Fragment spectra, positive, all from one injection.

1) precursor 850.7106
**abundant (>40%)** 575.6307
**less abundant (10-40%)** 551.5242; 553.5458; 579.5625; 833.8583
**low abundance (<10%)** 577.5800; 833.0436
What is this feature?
Tentative composition C51H96NO8+. This scan alone may not settle the call. RT = 1515 s

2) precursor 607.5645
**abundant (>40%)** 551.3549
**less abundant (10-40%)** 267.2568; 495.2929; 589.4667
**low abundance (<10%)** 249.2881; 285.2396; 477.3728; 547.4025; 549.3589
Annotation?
Composition C39H75O4+; not identified further. This scan alone may not settle the call. RT = 1522 s

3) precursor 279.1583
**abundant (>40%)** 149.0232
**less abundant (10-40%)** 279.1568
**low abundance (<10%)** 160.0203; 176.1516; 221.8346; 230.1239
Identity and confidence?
Ion C16H23O4+, likely [M+H]+ of C16H22O4; structure open. Class: Benzene and substituted derivatives. Estimated probability 0.77. RT = 1523 s.
Fragment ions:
  149.0232 C8H5O3+ loss of C8H18O
  279.1568 precursor
Candidates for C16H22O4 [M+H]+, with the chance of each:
  Dibutyl phthalate, CCCCOC(=O)c1ccccc1C(=O)OCCCC: 27%
  Diisobutyl phthalate, CC(C)COC(=O)c1ccccc1C(=O)OCC(C)C: 8%
  Octyl hydrogen phthalate, CCCCCCCCOC(=O)c1ccccc1C(=O)O: 7%
  something else: 58%

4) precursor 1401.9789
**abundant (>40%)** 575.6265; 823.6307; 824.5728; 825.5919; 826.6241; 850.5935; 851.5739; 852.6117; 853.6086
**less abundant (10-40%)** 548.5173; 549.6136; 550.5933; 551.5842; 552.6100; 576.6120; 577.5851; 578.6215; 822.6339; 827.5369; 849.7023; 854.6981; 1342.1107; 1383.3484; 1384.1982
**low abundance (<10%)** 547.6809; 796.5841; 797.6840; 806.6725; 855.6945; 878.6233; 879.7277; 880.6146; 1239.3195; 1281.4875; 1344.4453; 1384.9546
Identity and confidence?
Tentative composition C77H143O17P2+. Another ion of the same compound would help confirm this. Much of the strong signal is not assigned to this ion. RT = 1495 s

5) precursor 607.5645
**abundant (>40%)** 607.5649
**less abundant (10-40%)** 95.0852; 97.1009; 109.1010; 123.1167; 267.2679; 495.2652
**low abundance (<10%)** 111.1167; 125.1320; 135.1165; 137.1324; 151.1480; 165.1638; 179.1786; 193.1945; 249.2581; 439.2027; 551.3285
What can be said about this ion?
Composition C39H75O4+; not identified further. Class: Glycerolipids. Estimated probability 0.95. RT = 1521 s.
Fragment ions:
  95.0852 C7H11+
  97.1009 C7H13+
  109.1010 C8H13+
  111.1167 C8H15+
  123.1167 C9H15+
  125.1320 C9H17+
  137.1324 C10H17+
  151.1480 C11H19+
  165.1638 C12H21+
  179.1786 C13H23+
  249.2581 C18H33+
  267.2679 C18H35O+
  607.5649 precursor

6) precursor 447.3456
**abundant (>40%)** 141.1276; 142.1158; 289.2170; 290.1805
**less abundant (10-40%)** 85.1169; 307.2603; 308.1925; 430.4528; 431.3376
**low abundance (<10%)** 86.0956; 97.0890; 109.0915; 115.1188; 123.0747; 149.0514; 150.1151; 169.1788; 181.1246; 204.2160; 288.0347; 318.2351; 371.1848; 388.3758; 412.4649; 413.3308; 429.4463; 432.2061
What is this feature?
Tentative composition C28H47O4+. Much of the strong signal is not assigned to this ion. RT = 1522 s

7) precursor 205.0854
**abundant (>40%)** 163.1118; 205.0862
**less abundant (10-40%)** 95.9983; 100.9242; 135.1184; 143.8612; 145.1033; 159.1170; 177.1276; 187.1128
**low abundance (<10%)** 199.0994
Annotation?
Tentative composition C12H13O3+. This scan alone may not settle the call. RT = 1519 s

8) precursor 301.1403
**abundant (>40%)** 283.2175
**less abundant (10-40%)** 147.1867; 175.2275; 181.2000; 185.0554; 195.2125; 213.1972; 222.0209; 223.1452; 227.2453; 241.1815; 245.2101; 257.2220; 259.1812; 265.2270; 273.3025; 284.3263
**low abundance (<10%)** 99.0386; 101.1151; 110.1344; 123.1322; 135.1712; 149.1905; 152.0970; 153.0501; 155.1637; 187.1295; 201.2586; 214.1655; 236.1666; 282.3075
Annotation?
Tentative composition C16H22NaO4+. RT = 1504 s

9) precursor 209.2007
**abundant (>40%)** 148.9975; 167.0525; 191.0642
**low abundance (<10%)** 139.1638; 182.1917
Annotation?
Composition C13H25N2+; not identified further. This scan alone may not settle the call. Much of the strong signal is not assigned to this ion. RT = 1500 s

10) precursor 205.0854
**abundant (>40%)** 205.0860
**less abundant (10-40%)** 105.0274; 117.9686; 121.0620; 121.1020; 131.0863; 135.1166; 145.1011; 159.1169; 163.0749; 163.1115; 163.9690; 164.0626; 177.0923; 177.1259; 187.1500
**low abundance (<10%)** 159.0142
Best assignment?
Tentative composition C12H13O3+. This scan alone may not settle the call. RT = 1511 s

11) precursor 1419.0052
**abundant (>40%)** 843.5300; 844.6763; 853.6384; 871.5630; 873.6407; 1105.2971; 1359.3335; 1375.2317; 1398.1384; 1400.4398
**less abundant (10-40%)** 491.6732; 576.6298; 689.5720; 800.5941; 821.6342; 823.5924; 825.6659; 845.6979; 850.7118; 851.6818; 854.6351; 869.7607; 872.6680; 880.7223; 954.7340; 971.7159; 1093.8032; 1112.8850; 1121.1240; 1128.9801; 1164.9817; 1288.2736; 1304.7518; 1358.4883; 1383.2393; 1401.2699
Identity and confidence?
Tentative composition C77H146NO17P2+. Another ion of the same compound would help confirm this. Much of the strong signal is not assigned to this ion. RT = 1497 s

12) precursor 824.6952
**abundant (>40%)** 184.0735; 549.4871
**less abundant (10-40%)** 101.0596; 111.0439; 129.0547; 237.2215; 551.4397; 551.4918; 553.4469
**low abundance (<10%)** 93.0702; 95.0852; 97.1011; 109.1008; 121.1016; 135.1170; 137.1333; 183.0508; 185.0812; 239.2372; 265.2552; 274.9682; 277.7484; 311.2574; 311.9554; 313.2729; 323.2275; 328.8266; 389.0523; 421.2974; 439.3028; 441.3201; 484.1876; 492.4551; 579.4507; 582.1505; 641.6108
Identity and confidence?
Low-mass fragments fit 135.1170 C10H15+, 129.0547 C6H9O3+, 111.0439 C6H7O2+, 109.1008 C8H13+, 101.0596 C5H9O2+, 95.0852 C7H11+. RT = 1511 s

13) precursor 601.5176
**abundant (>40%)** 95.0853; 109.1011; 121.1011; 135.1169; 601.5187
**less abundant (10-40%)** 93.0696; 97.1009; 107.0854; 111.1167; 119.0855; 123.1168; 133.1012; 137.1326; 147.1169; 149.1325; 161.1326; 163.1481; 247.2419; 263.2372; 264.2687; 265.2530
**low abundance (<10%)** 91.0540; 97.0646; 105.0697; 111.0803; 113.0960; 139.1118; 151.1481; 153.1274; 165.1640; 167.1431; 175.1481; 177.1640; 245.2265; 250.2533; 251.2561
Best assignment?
Ion C39H69O4+, likely [M+H-H2O]+ of C39H70O5; structure open. Estimated probability 0.83. RT = 1506 s.
Fragment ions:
  91.0540 C7H7+
  93.0696 C7H9+
  95.0853 C7H11+
  97.0646 C6H9O+
  97.1009 C7H13+
  105.0697 C8H9+
  107.0854 C8H11+
  109.1011 C8H13+
  111.0803 C7H11O+
  111.1167 C8H15+
  113.0960 C7H13O+
  119.0855 C9H11+
  121.1011 C9H13+
  123.1168 C9H15+
  133.1012 C10H13+
  135.1169 C10H15+
  137.1326 C10H17+
  139.1118 C9H15O+
  147.1169 C11H15+
  149.1325 C11H17+
  151.1481 C11H19+
  153.1274 C10H17O+
  161.1326 C12H17+
  163.1481 C12H19+
  165.1640 C12H21+
  175.1481 C13H19+
  177.1640 C13H21+
  245.2265 C18H29+
  247.2419 C18H31+
  263.2372 C18H31O+
  265.2530 C18H33O+
  601.5187 precursor

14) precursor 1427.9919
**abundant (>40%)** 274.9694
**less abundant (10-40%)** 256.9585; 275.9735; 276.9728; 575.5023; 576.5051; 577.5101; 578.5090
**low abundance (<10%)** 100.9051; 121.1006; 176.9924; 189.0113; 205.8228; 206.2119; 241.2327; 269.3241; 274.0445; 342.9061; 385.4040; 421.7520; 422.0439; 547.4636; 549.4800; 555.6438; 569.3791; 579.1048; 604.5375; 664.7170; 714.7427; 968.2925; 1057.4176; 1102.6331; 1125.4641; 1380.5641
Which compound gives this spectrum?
Tentative composition C79H145O17P2+. This spectrum alone may not be enough to confirm it. RT = 1501 s

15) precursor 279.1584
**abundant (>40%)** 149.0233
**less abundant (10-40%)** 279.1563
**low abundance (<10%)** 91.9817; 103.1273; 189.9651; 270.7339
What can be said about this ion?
Ion C16H23O4+, likely [M+H]+ of C16H22O4; structure open. Class: Benzene and substituted derivatives. Estimated probability 0.77. RT = 1502 s.
Fragment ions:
  149.0233 C8H5O3+ loss of C8H18O
  279.1563 precursor
Candidates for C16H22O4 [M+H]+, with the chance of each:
  Dibutyl phthalate, CCCCOC(=O)c1ccccc1C(=O)OCCCC: 27%
  Diisobutyl phthalate, CC(C)COC(=O)c1ccccc1C(=O)OCC(C)C: 7%
  Octyl hydrogen phthalate, CCCCCCCCOC(=O)c1ccccc1C(=O)O: 6%
  something else: 60%

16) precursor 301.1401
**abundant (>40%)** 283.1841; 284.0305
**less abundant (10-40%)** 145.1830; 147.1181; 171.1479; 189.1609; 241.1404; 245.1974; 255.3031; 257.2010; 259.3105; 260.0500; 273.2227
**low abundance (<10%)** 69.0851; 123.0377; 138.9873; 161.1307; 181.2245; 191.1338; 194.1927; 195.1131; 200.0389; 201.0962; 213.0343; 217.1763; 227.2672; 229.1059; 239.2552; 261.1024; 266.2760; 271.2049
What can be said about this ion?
Tentative composition C16H22NaO4+. This scan alone may not settle the call. RT = 1524 s

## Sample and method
Source: Homo sapiens
Mass spectrometer: LTQ Orbitrap Velos
Extract: chloroform/methanol lipid phase (MPLEx)
Treatment: Ebola virus infection
Time: 0 h
Method: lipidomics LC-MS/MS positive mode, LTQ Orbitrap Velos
Material: hepatocarcinoma cell line cells
Title: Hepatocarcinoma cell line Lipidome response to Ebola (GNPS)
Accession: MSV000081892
